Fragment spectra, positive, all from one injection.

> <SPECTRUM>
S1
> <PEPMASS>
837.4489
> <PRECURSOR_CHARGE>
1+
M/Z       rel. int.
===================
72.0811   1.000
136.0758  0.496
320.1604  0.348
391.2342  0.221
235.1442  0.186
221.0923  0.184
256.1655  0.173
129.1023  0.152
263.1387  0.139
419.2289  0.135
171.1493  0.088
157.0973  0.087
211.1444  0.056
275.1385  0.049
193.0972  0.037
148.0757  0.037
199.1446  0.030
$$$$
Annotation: Tentative composition C42H61N8O10+. Another ion of the same compound would help confirm this. Observed at 573 s.
Peak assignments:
- 72.0811 C4H10N+
- 129.1023 C6H13N2O+
- 136.0758 C8H10NO+
- 157.0973 C7H13N2O2+
- 171.1493 C9H19N2O+
- 211.1444 C11H19N2O2+
- 221.0923 C11H13N2O3+
- 235.1442 C13H19N2O2+
- 256.1655 C12H22N3O3+
- 263.1387 C14H19N2O3+
- 275.1385 C15H19N2O3+
- 320.1604 C16H22N3O4+

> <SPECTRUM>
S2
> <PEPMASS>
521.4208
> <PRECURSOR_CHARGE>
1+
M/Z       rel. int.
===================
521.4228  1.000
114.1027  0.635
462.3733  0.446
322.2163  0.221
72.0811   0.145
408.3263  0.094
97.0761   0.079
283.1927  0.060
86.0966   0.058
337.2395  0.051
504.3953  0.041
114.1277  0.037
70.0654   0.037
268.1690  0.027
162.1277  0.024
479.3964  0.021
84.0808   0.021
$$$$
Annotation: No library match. Ranked ion formulas (unconfirmed): C33H53N4O+, score 0.51. Top candidate: [M+H]+ of C33H52N4O. Under C33H53N4O+: main product ions: 504.3953 C33H50N3O+, 462.3733 C32H48NO+, 408.3263 C28H42NO+, 337.2395 C21H29N4+, 322.2163 C22H28NO+, 283.1927 C17H23N4+, 268.1690 C18H22NO+, 114.1277 C7H16N+, 114.1027 C5H12N3+, 97.0761 C5H9N2+, 86.0966 C5H12N+, 72.0811 C4H10N+, 70.0654 C4H8N+. Observed at 576 s.

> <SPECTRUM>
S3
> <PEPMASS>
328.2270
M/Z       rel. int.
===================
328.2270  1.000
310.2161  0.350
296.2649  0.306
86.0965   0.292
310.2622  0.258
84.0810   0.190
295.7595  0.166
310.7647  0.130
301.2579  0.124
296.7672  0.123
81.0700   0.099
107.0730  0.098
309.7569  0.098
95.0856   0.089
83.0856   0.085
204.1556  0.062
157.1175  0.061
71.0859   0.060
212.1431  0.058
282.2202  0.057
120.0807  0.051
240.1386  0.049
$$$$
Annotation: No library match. Formula: undetermined. Precursor loses H2O to 310.2161. By mass alone: 120.0807 C8H10N+, 95.0856 C7H11+, 86.0965 C5H12N+, 84.0810 C5H10N+, 83.0856 C6H11+, 81.0700 C6H9+, 71.0859 C5H11+. Observed at 576 s.

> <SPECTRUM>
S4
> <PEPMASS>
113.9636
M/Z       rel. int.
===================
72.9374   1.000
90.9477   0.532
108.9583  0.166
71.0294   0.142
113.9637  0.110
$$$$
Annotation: Reads as iron adduct ion (FeC2H4NO+). Observed at 584 s.

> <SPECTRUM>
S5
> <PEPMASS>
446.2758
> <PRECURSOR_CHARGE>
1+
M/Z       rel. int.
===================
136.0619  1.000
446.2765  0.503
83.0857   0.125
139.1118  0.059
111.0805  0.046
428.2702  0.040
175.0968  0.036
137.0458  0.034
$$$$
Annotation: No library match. Ranked ion formulas (unconfirmed): C23H36N5O4+, score 0.12. By mass alone: 139.1118 C9H15O+, 136.0619 C5H6N5+, 83.0857 C6H11+. Observed at 584 s.

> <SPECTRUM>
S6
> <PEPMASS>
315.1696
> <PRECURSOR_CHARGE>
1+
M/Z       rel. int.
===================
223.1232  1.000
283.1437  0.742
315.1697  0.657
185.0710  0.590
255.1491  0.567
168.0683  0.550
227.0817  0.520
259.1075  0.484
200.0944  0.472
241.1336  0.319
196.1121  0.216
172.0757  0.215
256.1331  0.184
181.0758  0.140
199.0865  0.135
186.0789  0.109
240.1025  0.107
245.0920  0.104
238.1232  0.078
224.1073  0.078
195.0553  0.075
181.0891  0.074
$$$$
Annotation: Reads as calcium adduct ion (CaC12H27N4O3+). Observed at 594 s.

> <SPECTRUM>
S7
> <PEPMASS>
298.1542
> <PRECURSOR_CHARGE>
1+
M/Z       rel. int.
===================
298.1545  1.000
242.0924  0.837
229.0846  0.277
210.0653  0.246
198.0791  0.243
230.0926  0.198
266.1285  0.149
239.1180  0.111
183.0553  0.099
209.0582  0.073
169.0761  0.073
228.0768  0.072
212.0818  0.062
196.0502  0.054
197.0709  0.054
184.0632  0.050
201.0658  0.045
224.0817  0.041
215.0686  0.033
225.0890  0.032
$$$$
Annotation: Likely metal adduct ion. Observed at 596 s.

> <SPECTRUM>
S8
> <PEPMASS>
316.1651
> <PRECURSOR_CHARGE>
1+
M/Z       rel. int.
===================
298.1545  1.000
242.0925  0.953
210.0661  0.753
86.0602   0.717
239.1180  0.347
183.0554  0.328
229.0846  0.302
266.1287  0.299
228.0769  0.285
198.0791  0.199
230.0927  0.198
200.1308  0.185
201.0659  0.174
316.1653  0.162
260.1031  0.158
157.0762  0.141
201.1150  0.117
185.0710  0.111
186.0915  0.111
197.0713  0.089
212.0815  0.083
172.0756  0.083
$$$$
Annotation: Reads as calcium adduct ion (CaC11H29N2O4Na+). Observed at 597 s.

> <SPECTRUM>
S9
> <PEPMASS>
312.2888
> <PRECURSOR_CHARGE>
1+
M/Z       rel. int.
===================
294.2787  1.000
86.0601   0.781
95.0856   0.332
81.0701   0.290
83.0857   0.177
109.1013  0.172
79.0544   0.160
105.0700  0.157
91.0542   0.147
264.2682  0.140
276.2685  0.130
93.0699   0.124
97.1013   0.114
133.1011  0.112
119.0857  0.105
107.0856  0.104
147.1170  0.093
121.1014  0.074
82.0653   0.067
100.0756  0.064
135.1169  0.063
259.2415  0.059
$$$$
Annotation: Tentatively the lipid SPB 19:2;O2 (C19H37NO2, [M+H]+). Observed at 600 s.
Peak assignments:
- 79.0544 C6H7+
- 81.0701 C6H9+
- 82.0653 C5H8N+
- 83.0857 C6H11+
- 86.0601 C4H8NO+
- 91.0542 C7H7+
- 93.0699 C7H9+
- 95.0856 C7H11+
- 97.1013 C7H13+
- 100.0756 C5H10NO+
- 105.0700 C8H9+
- 107.0856 C8H11+
- 109.1013 C8H13+
- 119.0857 C9H11+
- 121.1014 C9H13+
- 133.1011 C10H13+
- 135.1169 C10H15+
- 147.1170 C11H15+
- 259.2415 C19H31+
- 264.2682 C18H34N+
- 276.2685 C19H34N+
- 294.2787 C19H36NO+

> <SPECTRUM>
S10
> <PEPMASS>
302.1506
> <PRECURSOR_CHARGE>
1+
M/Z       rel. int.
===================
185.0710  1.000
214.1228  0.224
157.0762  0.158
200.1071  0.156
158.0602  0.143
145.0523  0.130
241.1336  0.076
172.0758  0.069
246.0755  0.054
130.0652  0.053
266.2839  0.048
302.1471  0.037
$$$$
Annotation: Reads as calcium adduct ion (CaC10H27N2O4Na+). Observed at 601 s.

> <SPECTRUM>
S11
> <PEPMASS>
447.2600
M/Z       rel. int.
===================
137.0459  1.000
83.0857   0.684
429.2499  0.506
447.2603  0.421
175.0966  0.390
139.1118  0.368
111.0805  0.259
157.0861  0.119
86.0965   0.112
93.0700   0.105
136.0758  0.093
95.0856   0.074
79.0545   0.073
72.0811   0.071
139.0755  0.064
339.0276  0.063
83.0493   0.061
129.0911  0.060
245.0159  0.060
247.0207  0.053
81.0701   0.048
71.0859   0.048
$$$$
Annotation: Tentative composition C23H35N4O5+. Observed at 602 s.
Peak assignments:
- 71.0859 C5H11+
- 72.0811 C4H10N+
- 79.0545 C6H7+
- 81.0701 C6H9+
- 83.0493 C5H7O+
- 83.0857 C6H11+
- 86.0965 C5H12N+
- 93.0700 C7H9+
- 95.0856 C7H11+
- 111.0805 C7H11O+
- 129.0911 C7H13O2+
- 136.0758 C8H10NO+
- 137.0459 C5H5N4O+
- 139.0755 C8H11O2+
- 139.1118 C9H15O+
- 157.0861 C8H13O3+
- 175.0966 C8H15O4+
- 429.2499 C23H33N4O4+
- 447.2603 precursor

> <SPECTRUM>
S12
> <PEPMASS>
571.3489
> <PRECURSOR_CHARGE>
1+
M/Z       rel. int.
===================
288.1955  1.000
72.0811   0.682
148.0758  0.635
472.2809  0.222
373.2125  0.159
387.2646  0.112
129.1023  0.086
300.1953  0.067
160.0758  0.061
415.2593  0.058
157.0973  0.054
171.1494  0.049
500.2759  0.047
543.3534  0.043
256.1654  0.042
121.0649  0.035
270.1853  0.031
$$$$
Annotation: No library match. Ranked ion formulas (unconfirmed): C31H47N4O6+, score 0.13. By mass alone: 157.0973 C7H13N2O2+, 129.1023 C6H13N2O+, 72.0811 C4H10N+. Observed at 603 s.

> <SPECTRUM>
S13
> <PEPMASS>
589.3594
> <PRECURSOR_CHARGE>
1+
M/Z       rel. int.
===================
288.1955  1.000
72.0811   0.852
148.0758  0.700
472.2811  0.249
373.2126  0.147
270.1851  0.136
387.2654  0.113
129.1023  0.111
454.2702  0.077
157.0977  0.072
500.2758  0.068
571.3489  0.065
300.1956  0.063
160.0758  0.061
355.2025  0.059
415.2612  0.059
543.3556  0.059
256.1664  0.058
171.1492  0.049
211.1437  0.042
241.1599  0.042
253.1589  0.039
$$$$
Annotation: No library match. Ranked ion formulas (unconfirmed): C31H49N4O7+, score 0.38. By mass alone: 157.0977 C7H13N2O2+, 129.1023 C6H13N2O+, 72.0811 C4H10N+. Observed at 603 s.

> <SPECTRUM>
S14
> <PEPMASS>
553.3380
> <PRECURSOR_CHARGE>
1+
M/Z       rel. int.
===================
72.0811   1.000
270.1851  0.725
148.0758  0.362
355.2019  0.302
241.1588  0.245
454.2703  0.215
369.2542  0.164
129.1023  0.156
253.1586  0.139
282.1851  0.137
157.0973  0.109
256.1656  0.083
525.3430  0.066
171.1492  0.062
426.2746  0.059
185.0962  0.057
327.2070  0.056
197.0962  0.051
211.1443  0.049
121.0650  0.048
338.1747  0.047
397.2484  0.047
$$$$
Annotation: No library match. Ranked ion formulas (unconfirmed): C31H45N4O5+, score 0.08. By mass alone: 171.1492 C9H19N2O+, 157.0973 C7H13N2O2+, 129.1023 C6H13N2O+, 72.0811 C4H10N+. Observed at 603 s.

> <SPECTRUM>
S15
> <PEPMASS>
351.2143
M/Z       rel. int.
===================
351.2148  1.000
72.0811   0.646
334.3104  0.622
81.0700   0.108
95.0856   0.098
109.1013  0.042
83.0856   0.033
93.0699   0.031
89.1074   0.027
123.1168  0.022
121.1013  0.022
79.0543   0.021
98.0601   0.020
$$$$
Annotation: Tentative composition C18H32NaO5+. This spectrum alone may not be enough to confirm it. Observed at 605 s.

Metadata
Sample origin: Ampelomyces
Instrument: Q Exactive
Sample: extract: methanol-water (1:1); material: fungal Mycelia; method: Scherzo column, positive ESI, Q Exactive; time: 24 h
Data set: Tomato Endophyte Positive Mode
Keywords: Tomato, Endophyte
